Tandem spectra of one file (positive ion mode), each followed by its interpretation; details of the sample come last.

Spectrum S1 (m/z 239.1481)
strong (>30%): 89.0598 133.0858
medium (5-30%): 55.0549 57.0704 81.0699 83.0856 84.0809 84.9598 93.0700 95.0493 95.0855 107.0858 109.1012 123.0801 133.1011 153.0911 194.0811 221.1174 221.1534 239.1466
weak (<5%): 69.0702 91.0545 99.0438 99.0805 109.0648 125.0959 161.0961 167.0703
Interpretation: Tentatively pentaethylene glycol, OCCOCCOCCOCCOCCO (C10H22O6, [M+H]+). This scan alone may not settle the call. Confidence 0.51. Observed at 1.7 min.
Peak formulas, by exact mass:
- m/z 239.1466 precursor
- m/z 153.0911 C9H13O2+ (loss of CH10O4)
- m/z 133.0858 C6H13O3+
- m/z 125.0959 C8H13O+
- m/z 123.0801 C8H11O+
- m/z 109.1012 C8H13+
- m/z 109.0648 C7H9O+
- m/z 107.0858 C8H11+
- m/z 99.0805 C6H11O+
- m/z 99.0438 C5H7O2+
- m/z 95.0855 C7H11+
- m/z 95.0493 C6H7O+
- m/z 93.0700 C7H9+
- m/z 91.0545 C7H7+
- m/z 89.0598 C4H9O2+
- m/z 83.0856 C6H11+
- m/z 81.0699 C6H9+
- m/z 69.0702 C5H9+
- m/z 57.0704 C4H9+
- m/z 55.0549 C4H7+
Chance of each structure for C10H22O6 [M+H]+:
- pentaethylene glycol, OCCOCCOCCOCCOCCO, p=0.51
- 2-[1-[1-[1-(2-hydroxyethoxy)ethoxy]ethoxy]ethoxy]ethanol, CC(OCCO)OC(C)OC(C)OCCO, p=0.09
- none of these, p=0.40

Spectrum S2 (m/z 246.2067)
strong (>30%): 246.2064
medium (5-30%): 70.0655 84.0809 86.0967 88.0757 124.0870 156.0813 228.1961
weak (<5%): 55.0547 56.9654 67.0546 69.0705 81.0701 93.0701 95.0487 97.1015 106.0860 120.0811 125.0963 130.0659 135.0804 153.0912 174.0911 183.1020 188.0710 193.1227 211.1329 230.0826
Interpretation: Ion C13H28NO3+, likely [M+H]+ of C13H27NO3; structure open. This scan alone may not settle the call. Confidence 0.73. Observed at 1.7 min.
Peak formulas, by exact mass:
- m/z 246.2064 precursor
- m/z 228.1961 C13H26NO2+ (loss of H2O)
- m/z 135.0804 C9H11O+
- m/z 125.0963 C8H13O+
- m/z 120.0811 C8H10N+
- m/z 106.0860 C4H12NO2+
- m/z 97.1015 C7H13+
- m/z 95.0487 C6H7O+
- m/z 93.0701 C7H9+
- m/z 88.0757 C4H10NO+
- m/z 86.0967 C5H12N+
- m/z 84.0809 C5H10N+
- m/z 81.0701 C6H9+
- m/z 70.0655 C4H8N+
- m/z 69.0705 C5H9+
- m/z 67.0546 C5H7+
- m/z 55.0547 C4H7+

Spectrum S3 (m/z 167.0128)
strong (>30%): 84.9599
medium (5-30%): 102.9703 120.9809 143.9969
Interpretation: Likely inorganic or metal-containing ion. Confidence 0.80. Observed at 1.7 min.

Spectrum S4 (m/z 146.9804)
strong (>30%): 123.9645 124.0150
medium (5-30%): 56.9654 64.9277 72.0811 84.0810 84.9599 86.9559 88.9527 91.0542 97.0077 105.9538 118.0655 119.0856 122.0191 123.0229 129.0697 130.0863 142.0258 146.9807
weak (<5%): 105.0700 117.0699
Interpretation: No annotation. Observed at 1.7 min.

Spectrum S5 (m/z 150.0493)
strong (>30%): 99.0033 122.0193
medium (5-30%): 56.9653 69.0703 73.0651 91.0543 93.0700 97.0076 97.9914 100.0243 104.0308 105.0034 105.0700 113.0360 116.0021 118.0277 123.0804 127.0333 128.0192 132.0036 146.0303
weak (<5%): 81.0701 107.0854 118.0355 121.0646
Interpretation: Neutral losses: C2H4 to 122.0193. By mass alone: 105.0700 C8H9+, 91.0543 C7H7+. Often a marker: 91.0543 (benzyl or tropylium); isomers are possible. Observed at 1.7 min.

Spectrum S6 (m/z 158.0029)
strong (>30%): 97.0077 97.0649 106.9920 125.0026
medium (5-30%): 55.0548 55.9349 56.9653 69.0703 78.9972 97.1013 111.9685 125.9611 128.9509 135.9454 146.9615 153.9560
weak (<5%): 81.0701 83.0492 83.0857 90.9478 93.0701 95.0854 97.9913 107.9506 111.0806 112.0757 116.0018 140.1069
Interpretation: Unassigned. Observed at 1.7 min.

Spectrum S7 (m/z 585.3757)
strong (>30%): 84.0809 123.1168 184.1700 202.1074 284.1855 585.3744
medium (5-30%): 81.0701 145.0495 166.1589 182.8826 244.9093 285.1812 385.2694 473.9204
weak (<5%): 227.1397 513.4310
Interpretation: By mass alone: 166.1589 C11H20N+, 123.1168 C9H15+, 84.0809 C5H10N+, 81.0701 C6H9+. Often a marker: 84.0809 (lysine or pipecolate immonium); isomers are possible. Observed at 1.8 min.

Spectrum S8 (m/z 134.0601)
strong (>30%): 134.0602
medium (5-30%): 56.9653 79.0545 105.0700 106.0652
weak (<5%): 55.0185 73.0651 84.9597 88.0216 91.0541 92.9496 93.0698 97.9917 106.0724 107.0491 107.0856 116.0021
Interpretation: Composition C8H8NO+; not identified further. Observed at 1.8 min.

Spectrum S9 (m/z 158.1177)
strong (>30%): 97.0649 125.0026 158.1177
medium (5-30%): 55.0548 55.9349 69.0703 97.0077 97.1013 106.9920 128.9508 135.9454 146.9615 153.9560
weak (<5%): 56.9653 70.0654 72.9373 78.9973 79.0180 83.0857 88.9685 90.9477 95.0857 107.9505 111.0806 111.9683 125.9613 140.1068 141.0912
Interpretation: Composition C8H16NO2+; not identified further. This scan alone may not settle the call. Observed at 1.8 min.

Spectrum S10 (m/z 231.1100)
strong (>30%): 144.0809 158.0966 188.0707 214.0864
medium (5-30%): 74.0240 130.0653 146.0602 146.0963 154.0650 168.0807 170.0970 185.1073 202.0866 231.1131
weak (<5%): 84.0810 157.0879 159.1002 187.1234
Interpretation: By mass alone: 170.0970 C12H12N+, 146.0963 C10H12N+, 74.0240 C2H4NO2+. Observed at 1.8 min.

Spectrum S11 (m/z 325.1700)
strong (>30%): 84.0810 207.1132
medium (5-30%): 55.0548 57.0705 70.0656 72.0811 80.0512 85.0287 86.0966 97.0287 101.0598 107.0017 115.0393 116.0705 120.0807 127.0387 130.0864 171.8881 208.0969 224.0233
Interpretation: By mass alone: 120.0807 C8H10N+, 116.0705 C5H10NO2+, 115.0393 C5H7O3+, 97.0287 C5H5O2+, 86.0966 C5H12N+, 85.0287 C4H5O2+, 84.0810 C5H10N+, 72.0811 C4H10N+, 70.0656 C4H8N+, 57.0705 C4H9+, 55.0548 C4H7+. Often a marker: 84.0810 (lysine or pipecolate immonium); isomers are possible. Observed at 1.8 min.

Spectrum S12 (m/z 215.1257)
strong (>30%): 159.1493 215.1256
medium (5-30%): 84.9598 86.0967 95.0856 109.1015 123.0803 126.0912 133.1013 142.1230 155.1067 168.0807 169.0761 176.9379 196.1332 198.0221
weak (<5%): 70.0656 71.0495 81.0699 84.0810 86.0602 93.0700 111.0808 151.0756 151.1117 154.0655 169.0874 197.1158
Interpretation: Tentative composition C7H15N6O2+. This spectrum alone may not be enough to confirm it. Observed at 1.8 min.

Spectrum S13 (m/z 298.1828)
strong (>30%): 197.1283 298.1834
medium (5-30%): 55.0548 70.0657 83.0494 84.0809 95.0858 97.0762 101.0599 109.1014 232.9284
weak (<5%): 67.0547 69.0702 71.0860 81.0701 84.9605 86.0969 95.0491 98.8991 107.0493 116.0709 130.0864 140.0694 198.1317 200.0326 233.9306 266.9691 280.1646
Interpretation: By mass alone: 116.0709 C5H10NO2+, 109.1014 C8H13+, 97.0762 C5H9N2+, 95.0858 C7H11+, 86.0969 C5H12N+, 84.0809 C5H10N+, 81.0701 C6H9+, 71.0860 C5H11+, 70.0657 C4H8N+, 69.0702 C5H9+, 67.0547 C5H7+, 55.0548 C4H7+. Often a marker: 84.0809 (lysine or pipecolate immonium), 70.0657 (proline immonium); isomers are possible. Observed at 1.8 min.

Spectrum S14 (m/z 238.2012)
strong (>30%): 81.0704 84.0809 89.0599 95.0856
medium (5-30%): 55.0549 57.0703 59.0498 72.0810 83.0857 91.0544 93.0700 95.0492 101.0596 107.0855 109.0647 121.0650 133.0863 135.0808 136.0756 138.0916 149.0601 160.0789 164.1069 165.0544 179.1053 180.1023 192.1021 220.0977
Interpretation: Tentative composition C11H28NO4+. This scan alone may not settle the call. Confidence 0.77. Observed at 1.8 min.
Peak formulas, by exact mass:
- m/z 109.0647 C7H9O+
- m/z 107.0855 C8H11+
- m/z 101.0596 C5H9O2+
- m/z 95.0856 C7H11+
- m/z 95.0492 C6H7O+
- m/z 93.0700 C7H9+
- m/z 91.0544 C7H7+
- m/z 89.0599 C4H9O2+
- m/z 83.0857 C6H11+
- m/z 81.0704 C6H9+
- m/z 59.0498 C3H7O+
- m/z 57.0703 C4H9+
- m/z 55.0549 C4H7+

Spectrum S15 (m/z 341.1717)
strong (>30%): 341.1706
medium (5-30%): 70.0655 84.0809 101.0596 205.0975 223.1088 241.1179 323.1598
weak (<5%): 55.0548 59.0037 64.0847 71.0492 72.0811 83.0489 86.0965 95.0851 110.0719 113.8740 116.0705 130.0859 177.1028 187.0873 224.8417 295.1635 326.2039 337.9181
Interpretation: Ion C16H25N2O6+, likely [M+H]+ of C16H24N2O6; structure open. Confidence 0.74. Observed at 1.8 min.
Peak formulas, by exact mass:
- m/z 341.1706 precursor
- m/z 323.1598 C16H23N2O5+ (loss of H2O)
- m/z 241.1179 C11H17N2O4+
- m/z 223.1088 C11H15N2O3+
- m/z 205.0975 C11H13N2O2+
- m/z 187.0873 C11H11N2O+
- m/z 177.1028 C10H13N2O+
- m/z 130.0859 C6H12NO2+
- m/z 116.0705 C5H10NO2+
- m/z 101.0596 C5H9O2+
- m/z 95.0851 C7H11+
- m/z 86.0965 C5H12N+
- m/z 84.0809 C5H10N+
- m/z 83.0489 C5H7O+
- m/z 72.0811 C4H10N+
- m/z 71.0492 C4H7O+
- m/z 70.0655 C4H8N+
- m/z 55.0548 C4H7+

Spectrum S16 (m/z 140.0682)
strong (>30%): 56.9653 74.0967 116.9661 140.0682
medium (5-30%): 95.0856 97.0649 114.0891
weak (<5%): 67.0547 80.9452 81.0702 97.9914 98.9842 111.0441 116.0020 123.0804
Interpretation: Tentative composition C5H11NNaO2+. This spectrum alone may not be enough to confirm it. Much of the strong signal is not assigned to this ion. Observed at 1.8 min.

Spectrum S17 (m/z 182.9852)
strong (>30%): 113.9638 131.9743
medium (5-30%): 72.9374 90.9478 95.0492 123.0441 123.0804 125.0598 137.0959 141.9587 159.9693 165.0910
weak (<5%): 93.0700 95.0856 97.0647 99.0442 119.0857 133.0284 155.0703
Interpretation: Probably not a sample metabolite as such: iron adduct ion, FeC5H7N2O2+. This scan alone may not settle the call. Confidence 0.92. Observed at 1.8 min.

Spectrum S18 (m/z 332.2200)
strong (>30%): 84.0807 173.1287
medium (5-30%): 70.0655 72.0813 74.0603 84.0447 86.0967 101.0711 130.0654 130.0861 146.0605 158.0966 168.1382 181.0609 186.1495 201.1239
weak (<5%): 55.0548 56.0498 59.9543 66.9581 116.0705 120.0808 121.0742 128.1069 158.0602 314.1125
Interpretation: Tentative composition C15H30N3O5+. This scan alone may not settle the call. Confidence 0.66. Observed at 1.8 min.
Peak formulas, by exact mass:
- m/z 201.1239 C9H17N2O3+
- m/z 186.1495 C10H20NO2+
- m/z 181.0609 C8H9N2O3+
- m/z 173.1287 C8H17N2O2+
- m/z 168.1382 C10H18NO+
- m/z 158.0966 C11H12N+
- m/z 158.0602 C10H8NO+
- m/z 146.0605 C9H8NO+
- m/z 130.0861 C6H12NO2+
- m/z 130.0654 C9H8N+
- m/z 128.1069 C7H14NO+
- m/z 116.0705 C5H10NO2+
- m/z 101.0711 C4H9N2O+
- m/z 86.0967 C5H12N+
- m/z 84.0807 C5H10N+
- m/z 84.0447 C4H6NO+
- m/z 74.0603 C3H8NO+
- m/z 72.0813 C4H10N+
- m/z 70.0655 C4H8N+
- m/z 55.0548 C4H7+

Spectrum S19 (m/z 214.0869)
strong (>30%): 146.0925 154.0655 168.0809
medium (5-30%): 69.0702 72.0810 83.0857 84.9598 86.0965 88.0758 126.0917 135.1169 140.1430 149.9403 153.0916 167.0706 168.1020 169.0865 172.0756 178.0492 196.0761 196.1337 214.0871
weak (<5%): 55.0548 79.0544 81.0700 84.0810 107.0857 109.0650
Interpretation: Composition C13H12NO2+; not identified further. This scan alone may not settle the call. Confidence 0.95. Observed at 1.8 min.
Peak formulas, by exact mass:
- m/z 214.0871 precursor
- m/z 196.0761 C13H10NO+ (loss of H2O)
- m/z 172.0756 C11H10NO+ (loss of C2H2O)
- m/z 168.0809 C12H10N+ (loss of CH2O2)
- m/z 154.0655 C11H8N+ (loss of C2H4O2)
- m/z 109.0650 C7H9O+
- m/z 79.0544 C6H7+
- m/z 55.0548 C4H7+

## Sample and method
MS platform: Q Exactive
Study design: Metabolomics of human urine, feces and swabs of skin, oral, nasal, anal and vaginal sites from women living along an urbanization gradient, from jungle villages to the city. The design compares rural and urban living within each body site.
Run type: blank
Method: C18 positive ESI, Q Exactive
Project: Amerindians UrbanizationGradient
Keywords: feces, urine, skin, urban
Repository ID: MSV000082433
